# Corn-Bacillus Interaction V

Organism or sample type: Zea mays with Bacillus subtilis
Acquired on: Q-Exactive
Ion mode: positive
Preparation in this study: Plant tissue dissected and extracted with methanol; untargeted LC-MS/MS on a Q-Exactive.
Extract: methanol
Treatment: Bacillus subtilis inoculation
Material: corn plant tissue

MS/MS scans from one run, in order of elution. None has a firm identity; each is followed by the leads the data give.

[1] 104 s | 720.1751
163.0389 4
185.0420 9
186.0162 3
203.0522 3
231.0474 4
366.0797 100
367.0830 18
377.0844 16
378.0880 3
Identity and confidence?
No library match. Formula candidates: C30H35NNaO18+, score 0.27.

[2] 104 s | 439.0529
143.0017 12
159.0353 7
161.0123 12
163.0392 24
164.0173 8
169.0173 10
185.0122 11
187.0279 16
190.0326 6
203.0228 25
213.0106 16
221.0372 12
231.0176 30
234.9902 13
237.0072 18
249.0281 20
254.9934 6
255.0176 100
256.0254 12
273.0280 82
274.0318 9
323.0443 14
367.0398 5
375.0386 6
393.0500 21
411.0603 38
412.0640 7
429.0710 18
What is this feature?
Likely metal adduct ion.

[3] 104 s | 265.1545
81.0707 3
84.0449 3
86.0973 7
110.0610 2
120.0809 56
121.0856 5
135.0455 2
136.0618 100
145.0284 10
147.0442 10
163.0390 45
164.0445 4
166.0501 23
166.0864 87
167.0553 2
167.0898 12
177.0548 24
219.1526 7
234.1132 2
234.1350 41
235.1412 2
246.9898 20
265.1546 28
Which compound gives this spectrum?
Likely formula C14H20N2O3 ([M+H]+, ion C14H21N2O3+). This scan alone may not settle the call.
Assigned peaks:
- 86.0973 C5H12N+
- 120.0809 C8H10N+
- 145.0284 C9H5O2+
- 147.0442 C9H7O2+
- 163.0390 C9H7O3+
- 166.0501 C8H8NO3+ loss of C6H13N
- 166.0864 C9H12NO2+ loss of C5H9NO
- 177.0548 C10H9O3+ loss of C4H12N2
- 265.1546 precursor
